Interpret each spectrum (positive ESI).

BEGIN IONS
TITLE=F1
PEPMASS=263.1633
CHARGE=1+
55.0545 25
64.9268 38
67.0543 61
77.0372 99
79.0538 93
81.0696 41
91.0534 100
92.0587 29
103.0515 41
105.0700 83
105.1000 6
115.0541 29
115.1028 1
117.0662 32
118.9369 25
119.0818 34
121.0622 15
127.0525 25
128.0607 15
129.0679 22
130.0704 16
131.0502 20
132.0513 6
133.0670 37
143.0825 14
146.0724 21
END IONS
The ion is C16H23O3+. RT = 5.4 min

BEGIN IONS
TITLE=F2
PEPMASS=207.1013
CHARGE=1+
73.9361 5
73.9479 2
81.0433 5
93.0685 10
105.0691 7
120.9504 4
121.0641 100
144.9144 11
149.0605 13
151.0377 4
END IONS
Best ion formula, uncertain: C12H15O3+. (p = 0.82). RT = 5.4 min.
Peak formulas, by exact mass: 149.0605 = C9H9O2+ (C3H6O lost); 121.0641 = C8H9O+ (C4H6O2 lost); 105.0691 = C8H9+

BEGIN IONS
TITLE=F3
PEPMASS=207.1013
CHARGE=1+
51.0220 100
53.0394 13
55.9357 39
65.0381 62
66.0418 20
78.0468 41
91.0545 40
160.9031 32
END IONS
Best ion formula, uncertain: C12H15O3+. (p = 0.65). RT = 5.4 min.
Peak formulas, by exact mass: 91.0545 = C7H7+; 78.0468 = C6H6+•; 65.0381 = C5H5+; 53.0394 = C4H5+; 51.0220 = C4H3+
Ranked candidates for C12H14O3 [M+H]+: benzyl 4-oxopentanoate, CC(=O)CCC(=O)OCc1ccccc1: 16%; Asperterreusine C, CC(C)(O)C1Cc2cc(C=O)ccc2O1: 4%; none of these: 80%

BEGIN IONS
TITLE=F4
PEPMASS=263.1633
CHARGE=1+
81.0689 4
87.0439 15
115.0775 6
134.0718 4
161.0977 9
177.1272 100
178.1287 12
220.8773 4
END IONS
The ion is C16H23O3+. This scan alone may not settle the call. (p = 0.96). RT = 5.4 min.
Peak formulas, by exact mass: 177.1272 = C12H17O+ (C4H6O2 lost); 87.0439 = C4H7O2+; 81.0689 = C6H9+

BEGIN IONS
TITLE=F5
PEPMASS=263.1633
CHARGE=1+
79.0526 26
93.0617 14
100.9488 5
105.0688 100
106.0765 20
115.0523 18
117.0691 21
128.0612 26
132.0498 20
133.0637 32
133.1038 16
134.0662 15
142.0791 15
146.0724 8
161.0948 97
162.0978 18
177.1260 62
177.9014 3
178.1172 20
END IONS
The ion is C16H23O3+. This scan alone may not settle the call. RT = 5.4 min

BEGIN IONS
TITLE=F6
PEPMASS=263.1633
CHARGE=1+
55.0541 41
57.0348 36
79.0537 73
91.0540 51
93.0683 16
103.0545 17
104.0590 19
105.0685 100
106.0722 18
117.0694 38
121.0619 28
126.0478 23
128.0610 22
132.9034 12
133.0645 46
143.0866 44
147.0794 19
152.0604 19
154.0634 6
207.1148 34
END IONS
Best ion formula, uncertain: C16H23O3+. RT = 5.4 min

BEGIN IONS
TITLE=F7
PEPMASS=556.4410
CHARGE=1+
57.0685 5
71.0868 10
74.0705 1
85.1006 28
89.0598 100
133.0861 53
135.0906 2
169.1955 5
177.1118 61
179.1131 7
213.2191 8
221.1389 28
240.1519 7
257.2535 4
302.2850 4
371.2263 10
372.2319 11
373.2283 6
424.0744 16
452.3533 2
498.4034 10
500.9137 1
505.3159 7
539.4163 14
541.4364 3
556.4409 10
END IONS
[M+NH4]+ of C28H58O9; a weak lead is Octaethylene glycol monododecyl ether, CCCCCCCCCCCCOCCOCCOCCOCCOCCOCCOCCOCCO or something close to it. Class: Organooxygen compounds. (p = 0.54). RT = 5.4 min.
Peak formulas, by exact mass: 556.4409 = precursor; 539.4163 = C28H59O9+ (NH3 lost); 371.2263 = C16H35O9+; 221.1389 = C10H21O5+; 177.1118 = C8H17O4+; 169.1955 = C12H25+; 133.0861 = C6H13O3+; 89.0598 = C4H9O2+; 85.1006 = C6H13+
Ranked candidates for C28H58O9 [M+NH4]+: Octaethylene glycol monododecyl ether, CCCCCCCCCCCCOCCOCCOCCOCCOCCOCCOCCOCCO: 54%; none of these: 46%

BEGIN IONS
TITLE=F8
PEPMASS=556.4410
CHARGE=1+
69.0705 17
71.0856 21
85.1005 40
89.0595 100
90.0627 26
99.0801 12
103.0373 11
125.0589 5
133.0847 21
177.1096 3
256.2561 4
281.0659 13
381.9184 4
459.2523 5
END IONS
[M+NH4]+ of C28H58O9; a weak lead is Octaethylene glycol monododecyl ether, CCCCCCCCCCCCOCCOCCOCCOCCOCCOCCOCCOCCO or something close to it. Class: Organooxygen compounds. (p = 0.65). RT = 5.4 min.
Peak formulas, by exact mass: 125.0589 = C7H9O2+; 99.0801 = C6H11O+; 89.0595 = C4H9O2+; 85.1005 = C6H13+; 71.0856 = C5H11+; 69.0705 = C5H9+
Ranked candidates for C28H58O9 [M+NH4]+: Octaethylene glycol monododecyl ether, CCCCCCCCCCCCOCCOCCOCCOCCOCCOCCOCCOCCO: 65%; none of these: 35%

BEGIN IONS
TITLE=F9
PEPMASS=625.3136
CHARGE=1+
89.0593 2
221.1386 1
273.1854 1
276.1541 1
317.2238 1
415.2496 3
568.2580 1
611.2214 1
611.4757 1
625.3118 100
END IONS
[M+K]+ of C34H50O8; best candidate, uncertain: Cc1cc(CCC(=O)OCCOCCOCCOC(=O)CCc2cc(C)c(O)c(C(C)(C)C)c2)cc(C(C)(C)C)c1O. Class: Benzene and substituted derivatives. Another ion of the same compound would help confirm this. (p = 0.65). RT = 5.4 min.
Peak formulas, by exact mass: 625.3118 = precursor; 415.2496 = C25H35O5+; 317.2238 = C19H34KO+; 273.1854 = C18H25O2+

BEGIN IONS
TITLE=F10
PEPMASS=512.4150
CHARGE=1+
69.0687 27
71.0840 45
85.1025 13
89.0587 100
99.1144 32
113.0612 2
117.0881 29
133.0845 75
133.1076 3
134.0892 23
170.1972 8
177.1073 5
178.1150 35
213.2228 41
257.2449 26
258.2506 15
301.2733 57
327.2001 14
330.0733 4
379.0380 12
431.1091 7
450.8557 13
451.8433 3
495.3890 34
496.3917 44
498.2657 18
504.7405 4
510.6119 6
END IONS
Ion C26H58NO8+, likely [M+NH4]+ of C26H54O8; structure open. RT = 5.4 min

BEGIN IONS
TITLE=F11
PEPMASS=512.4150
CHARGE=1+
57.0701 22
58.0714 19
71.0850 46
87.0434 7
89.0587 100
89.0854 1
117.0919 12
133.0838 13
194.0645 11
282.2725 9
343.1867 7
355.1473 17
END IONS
Ion C26H58NO8+, likely [M+NH4]+ of C26H54O8; structure open. This scan alone may not settle the call. (p = 0.77). RT = 5.4 min.
Peak formulas, by exact mass: 117.0919 = C6H13O2+; 89.0587 = C4H9O2+; 87.0434 = C4H7O2+; 71.0850 = C5H11+; 57.0701 = C4H9+
Ranked candidates for C26H54O8 [M+NH4]+: Dodecylheptaglycol, CCCCCCCCCCCCOCCOCCOCCOCCOCCOCCOCCO: 35%; CCCCCCOCCOCCOCCOCCOCCOCCOCCOCCCCCC: 3%; none of these: 62%

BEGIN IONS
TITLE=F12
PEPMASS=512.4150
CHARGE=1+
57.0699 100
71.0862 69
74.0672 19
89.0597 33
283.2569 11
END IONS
[M+NH4]+ of C26H54O8; a weak lead is Dodecylheptaglycol, CCCCCCCCCCCCOCCOCCOCCOCCOCCOCCOCCO or something close to it. (p = 0.52). RT = 5.4 min.
Peak formulas, by exact mass: 89.0597 = C4H9O2+; 71.0862 = C5H11+; 57.0699 = C4H9+
Ranked candidates for C26H54O8 [M+NH4]+: Dodecylheptaglycol, CCCCCCCCCCCCOCCOCCOCCOCCOCCOCCOCCO: 52%; CCCCCCCCCCCOCC(C)OCCOCCOCCOCCOCCOCCO: 3%; none of these: 45%

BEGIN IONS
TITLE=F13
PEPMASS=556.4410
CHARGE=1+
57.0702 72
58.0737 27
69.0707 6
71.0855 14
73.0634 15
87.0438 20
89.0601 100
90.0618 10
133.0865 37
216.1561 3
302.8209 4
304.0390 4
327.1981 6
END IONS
Likely Octaethylene glycol monododecyl ether, CCCCCCCCCCCCOCCOCCOCCOCCOCCOCCOCCOCCO or a close isomer (C28H58O9, [M+NH4]+). Class: Organooxygen compounds. (p = 0.71). RT = 5.4 min.
Peak formulas, by exact mass: 133.0865 = C6H13O3+; 89.0601 = C4H9O2+; 87.0438 = C4H7O2+; 71.0855 = C5H11+; 69.0707 = C5H9+; 57.0702 = C4H9+
Ranked candidates for C28H58O9 [M+NH4]+: Octaethylene glycol monododecyl ether, CCCCCCCCCCCCOCCOCCOCCOCCOCCOCCOCCOCCO: 71%; none of these: 29%

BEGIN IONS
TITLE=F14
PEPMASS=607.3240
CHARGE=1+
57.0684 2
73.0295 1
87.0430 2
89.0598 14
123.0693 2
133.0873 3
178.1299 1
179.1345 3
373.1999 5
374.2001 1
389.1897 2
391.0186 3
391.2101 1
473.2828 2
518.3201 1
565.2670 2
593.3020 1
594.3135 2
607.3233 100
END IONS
Best ion formula, uncertain: C34H48NaO8+. (p = 0.69). RT = 5.4 min.
Peak formulas, by exact mass: 607.3233 = precursor; 594.3135 = C33H47NaO8+•; 87.0430 = C4H7O2+

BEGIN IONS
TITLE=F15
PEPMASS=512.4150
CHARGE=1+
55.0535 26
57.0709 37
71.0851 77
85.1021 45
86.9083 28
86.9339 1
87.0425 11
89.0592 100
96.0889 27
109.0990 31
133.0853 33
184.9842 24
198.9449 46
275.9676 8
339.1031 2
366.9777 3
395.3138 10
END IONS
[M+NH4]+ of C26H54O8; a weak lead is Dodecylheptaglycol, CCCCCCCCCCCCOCCOCCOCCOCCOCCOCCOCCO or something close to it. Class: Organooxygen compounds. This scan alone may not settle the call. (p = 0.58). RT = 5.4 min.
Peak formulas, by exact mass: 395.3138 = C24H43O4+; 133.0853 = C6H13O3+; 89.0592 = C4H9O2+; 85.1021 = C6H13+; 71.0851 = C5H11+; 55.0535 = C4H7+
Ranked candidates for C26H54O8 [M+NH4]+: Dodecylheptaglycol, CCCCCCCCCCCCOCCOCCOCCOCCOCCOCCOCCO: 58%; none of these: 42%

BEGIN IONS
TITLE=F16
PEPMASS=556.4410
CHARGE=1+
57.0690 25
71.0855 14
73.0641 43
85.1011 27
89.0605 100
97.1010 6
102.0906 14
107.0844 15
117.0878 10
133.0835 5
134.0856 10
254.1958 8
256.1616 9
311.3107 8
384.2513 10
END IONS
Likely Octaethylene glycol monododecyl ether, CCCCCCCCCCCCOCCOCCOCCOCCOCCOCCOCCOCCO or a close isomer (C28H58O9, [M+NH4]+). Class: Organooxygen compounds. (p = 0.71). RT = 5.4 min.
Peak formulas, by exact mass: 97.1010 = C7H13+; 89.0605 = C4H9O2+; 85.1011 = C6H13+; 73.0641 = C4H9O+; 71.0855 = C5H11+; 57.0690 = C4H9+
Ranked candidates for C28H58O9 [M+NH4]+: Octaethylene glycol monododecyl ether, CCCCCCCCCCCCOCCOCCOCCOCCOCCOCCOCCOCCO: 71%; none of these: 29%

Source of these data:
Source: Tunicata
Instrument: 6545 Q-TOF LC/MS
Preparation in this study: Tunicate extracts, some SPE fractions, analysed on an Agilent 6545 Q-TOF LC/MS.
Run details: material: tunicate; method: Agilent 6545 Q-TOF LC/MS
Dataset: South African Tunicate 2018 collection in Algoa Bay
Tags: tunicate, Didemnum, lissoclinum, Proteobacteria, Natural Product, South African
